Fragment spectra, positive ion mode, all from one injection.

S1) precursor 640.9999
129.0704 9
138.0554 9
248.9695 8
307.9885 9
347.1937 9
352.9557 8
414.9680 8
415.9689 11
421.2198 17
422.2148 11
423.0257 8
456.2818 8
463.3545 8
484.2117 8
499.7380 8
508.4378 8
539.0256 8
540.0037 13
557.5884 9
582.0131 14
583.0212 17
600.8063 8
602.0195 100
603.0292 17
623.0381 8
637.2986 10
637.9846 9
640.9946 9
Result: Low-mass fragments fit 138.0554 C7H8NO2+, 129.0704 C10H9+. No formula scored well. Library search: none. RT = 2.9 min

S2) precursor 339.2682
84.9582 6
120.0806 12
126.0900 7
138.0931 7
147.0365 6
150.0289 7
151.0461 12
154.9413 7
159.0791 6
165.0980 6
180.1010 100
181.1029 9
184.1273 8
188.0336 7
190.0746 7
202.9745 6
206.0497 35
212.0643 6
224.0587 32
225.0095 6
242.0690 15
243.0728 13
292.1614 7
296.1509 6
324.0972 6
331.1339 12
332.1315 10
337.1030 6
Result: Low-mass fragments fit 120.0806 C8H10N+. No formula scored well. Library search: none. RT = 5.7 min

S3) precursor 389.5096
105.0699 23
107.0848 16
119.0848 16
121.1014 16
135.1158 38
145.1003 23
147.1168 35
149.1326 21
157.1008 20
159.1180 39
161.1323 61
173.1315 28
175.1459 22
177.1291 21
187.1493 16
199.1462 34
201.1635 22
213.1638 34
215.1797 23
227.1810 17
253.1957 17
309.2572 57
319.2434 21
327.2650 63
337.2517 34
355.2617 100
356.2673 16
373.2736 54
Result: Low-mass fragments fit 161.1323 C12H17+, 157.1008 C12H13+, 149.1326 C11H17+, 147.1168 C11H15+, 121.1014 C9H13+, 119.0848 C9H11+, 107.0848 C8H11+, 105.0699 C8H9+. No formula scored well. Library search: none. RT = 5.7 min

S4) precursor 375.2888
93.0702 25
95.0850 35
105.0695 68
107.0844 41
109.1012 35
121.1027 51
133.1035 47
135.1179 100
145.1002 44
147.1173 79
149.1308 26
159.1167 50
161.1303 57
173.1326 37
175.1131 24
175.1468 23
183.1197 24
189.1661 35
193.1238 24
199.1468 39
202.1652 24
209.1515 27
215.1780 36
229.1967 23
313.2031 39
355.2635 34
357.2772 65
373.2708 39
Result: Ion formula C24H39O3+; adduct and structure open. RT = 5.7 min

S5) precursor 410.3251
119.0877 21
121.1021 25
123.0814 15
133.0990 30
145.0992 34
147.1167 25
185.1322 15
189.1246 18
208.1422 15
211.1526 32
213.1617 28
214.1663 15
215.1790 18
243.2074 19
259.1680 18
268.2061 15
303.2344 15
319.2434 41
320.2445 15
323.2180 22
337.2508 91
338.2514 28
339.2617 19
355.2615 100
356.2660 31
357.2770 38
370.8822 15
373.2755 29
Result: Ion formula C24H44NO4+; adduct and structure open. Much of the strong signal is not assigned to this ion. RT = 6.3 min

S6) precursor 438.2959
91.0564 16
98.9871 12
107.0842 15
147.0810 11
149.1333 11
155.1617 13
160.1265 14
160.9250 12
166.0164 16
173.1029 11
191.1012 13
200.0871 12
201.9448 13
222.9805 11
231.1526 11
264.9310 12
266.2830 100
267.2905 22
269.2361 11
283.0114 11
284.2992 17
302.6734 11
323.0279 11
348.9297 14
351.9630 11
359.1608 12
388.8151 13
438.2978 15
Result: Low-mass fragments fit 173.1029 C6H13N4O2+, 149.1333 C11H17+. No formula scored well. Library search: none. RT = 6.8 min

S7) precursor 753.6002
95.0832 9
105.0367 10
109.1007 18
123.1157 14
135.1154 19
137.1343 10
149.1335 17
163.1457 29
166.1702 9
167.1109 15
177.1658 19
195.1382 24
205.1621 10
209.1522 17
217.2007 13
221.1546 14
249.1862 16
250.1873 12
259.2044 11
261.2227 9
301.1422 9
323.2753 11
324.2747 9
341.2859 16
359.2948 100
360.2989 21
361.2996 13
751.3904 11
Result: Ion formula C48H81O6+; adduct and structure open. RT = 7.2 min

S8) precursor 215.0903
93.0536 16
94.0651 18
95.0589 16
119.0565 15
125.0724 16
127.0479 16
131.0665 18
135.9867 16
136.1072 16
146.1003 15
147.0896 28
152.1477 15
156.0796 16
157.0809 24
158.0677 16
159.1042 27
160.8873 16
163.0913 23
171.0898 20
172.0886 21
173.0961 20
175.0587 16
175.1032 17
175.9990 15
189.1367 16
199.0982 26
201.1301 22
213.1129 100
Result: Low-mass fragments fit 94.0651 C6H8N+. No formula scored well. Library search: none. RT = 11.0 min

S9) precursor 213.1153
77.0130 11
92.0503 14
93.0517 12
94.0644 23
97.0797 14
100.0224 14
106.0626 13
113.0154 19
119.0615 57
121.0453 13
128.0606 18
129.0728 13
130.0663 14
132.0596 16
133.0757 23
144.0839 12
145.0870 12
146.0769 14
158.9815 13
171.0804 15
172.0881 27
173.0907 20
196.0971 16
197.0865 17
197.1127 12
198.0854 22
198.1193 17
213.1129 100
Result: Low-mass fragments fit 94.0644 C6H8N+, 92.0503 C6H6N+. No formula scored well. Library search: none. RT = 11.0 min

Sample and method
Sample origin: Rattus norvegicus
Mass spectrometer: maXis
Preparation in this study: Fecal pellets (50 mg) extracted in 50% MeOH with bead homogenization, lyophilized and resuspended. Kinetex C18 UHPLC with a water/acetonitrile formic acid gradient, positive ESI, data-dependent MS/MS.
This injection: material: feces; method: C18 reverse-phase LC-MS/MS, positive polarity
Project: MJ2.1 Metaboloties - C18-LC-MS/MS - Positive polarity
